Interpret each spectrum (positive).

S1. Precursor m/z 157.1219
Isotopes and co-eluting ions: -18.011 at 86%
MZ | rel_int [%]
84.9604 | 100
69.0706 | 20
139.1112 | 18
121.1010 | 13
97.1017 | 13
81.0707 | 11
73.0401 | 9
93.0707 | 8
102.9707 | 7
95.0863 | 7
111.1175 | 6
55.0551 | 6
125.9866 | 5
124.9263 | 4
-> The ion is C9H17O2+. Some main peaks are unassigned, so the spectrum may be mixed. Elutes at 12.2 min. CE 30.

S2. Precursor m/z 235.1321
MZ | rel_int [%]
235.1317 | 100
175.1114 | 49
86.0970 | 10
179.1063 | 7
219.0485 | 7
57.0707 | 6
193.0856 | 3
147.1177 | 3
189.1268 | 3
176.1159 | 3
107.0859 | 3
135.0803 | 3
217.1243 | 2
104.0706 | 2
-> Mass differences fit C2H4O2 to 175.1114. By mass alone: 147.1177 C11H15+, 107.0859 C8H11+, 86.0970 C5H12N+, 57.0707 C4H9+. Elutes at 12.0 min. CE 30.

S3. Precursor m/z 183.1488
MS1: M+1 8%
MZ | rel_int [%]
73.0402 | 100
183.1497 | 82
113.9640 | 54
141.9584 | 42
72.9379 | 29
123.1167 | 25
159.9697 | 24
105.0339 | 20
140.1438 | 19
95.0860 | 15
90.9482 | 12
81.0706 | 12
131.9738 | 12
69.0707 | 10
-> Ion formula probably C10H19N2O+. Elutes at 12.1 min. CE 30.

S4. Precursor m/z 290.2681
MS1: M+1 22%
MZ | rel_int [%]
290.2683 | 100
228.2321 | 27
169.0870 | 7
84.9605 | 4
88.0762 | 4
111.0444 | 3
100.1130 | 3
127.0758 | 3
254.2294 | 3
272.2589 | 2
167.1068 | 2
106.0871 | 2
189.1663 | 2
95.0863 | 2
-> Ion C16H36NO3+, likely [M+H]+ of C16H35NO3; structure open. Estimated probability 0.74. Elutes at 12.2 min. CE 30.
Fragment ions: m/z 290.2683 precursor; m/z 272.2589 C16H34NO2+ loss of H2O; m/z 228.2321 C14H30NO+ loss of C2H6O2; m/z 127.0758 C7H11O2+ loss of C9H25NO; m/z 106.0871 C4H12NO2+ loss of C12H24O; m/z 100.1130 C6H14N+ loss of C10H22O3; m/z 95.0863 C7H11+ loss of C9H25NO3; m/z 88.0762 C4H10NO+

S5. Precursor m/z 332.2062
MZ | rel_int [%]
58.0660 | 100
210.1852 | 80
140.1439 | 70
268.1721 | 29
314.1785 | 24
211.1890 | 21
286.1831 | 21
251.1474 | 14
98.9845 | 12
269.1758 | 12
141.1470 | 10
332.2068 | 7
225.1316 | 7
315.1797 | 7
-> Ion formula probably C16H30NO6+. This spectrum alone may not be enough to confirm it. Estimated probability 0.57. The spectrum may be mixed. Elutes at 12.0 min. CE 30.
Fragment ions: m/z 332.2068 precursor; m/z 210.1852 C13H24NO+ loss of C3H6O5

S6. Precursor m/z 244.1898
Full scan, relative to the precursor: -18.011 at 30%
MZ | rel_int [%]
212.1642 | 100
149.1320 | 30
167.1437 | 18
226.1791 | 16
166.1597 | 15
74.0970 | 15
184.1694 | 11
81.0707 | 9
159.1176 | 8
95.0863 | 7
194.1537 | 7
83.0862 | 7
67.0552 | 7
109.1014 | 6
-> Ion C13H26NO3+, likely [M+H]+ of C13H25NO3; structure open. Elutes at 11.9 min. CE 30.

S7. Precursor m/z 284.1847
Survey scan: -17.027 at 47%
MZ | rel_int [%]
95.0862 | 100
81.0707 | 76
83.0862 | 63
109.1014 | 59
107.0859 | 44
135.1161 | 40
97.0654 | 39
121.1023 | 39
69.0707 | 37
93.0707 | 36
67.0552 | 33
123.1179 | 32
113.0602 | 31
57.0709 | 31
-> Ion C15H26NO4+, likely [M+NH4]+ of C15H22O4; structure open. Estimated probability 0.84. Elutes at 11.9 min. CE 30.
Fragment ions: m/z 123.1179 C9H15+ loss of C6H11NO4; m/z 121.1023 C9H13+ loss of C6H13NO4; m/z 113.0602 C6H9O2+ loss of C9H17NO2; m/z 109.1014 C8H13+ loss of C7H13NO4; m/z 107.0859 C8H11+ loss of C7H15NO4; m/z 97.0654 C6H9O+ loss of C9H17NO3; m/z 95.0862 C7H11+ loss of C8H15NO4; m/z 93.0707 C7H9+ loss of C8H17NO4; m/z 83.0862 C6H11+; m/z 81.0707 C6H9+; m/z 69.0707 C5H9+; m/z 67.0552 C5H7+; m/z 57.0709 C4H9+

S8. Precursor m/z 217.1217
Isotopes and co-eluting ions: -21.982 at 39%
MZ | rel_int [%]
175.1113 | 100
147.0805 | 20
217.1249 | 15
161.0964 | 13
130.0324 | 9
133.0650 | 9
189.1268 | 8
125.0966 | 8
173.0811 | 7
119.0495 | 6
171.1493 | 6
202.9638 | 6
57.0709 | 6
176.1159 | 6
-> The ion is C14H17O2+. Elutes at 12.1 min. CE 30.

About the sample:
Species: Homo sapiens
Acquired on: Agilent 6545 QTOF
Sample: strain: MDA-MB-231; material: breast cancer cells; genotype: KDM2B knockdown (shKDM2B); extract: 80% methanol; chromatography: Reversed phase; Agilent InfityLab Poroshell 120 SB-C18 (100 x 2.1mm, 2.7um)
Project: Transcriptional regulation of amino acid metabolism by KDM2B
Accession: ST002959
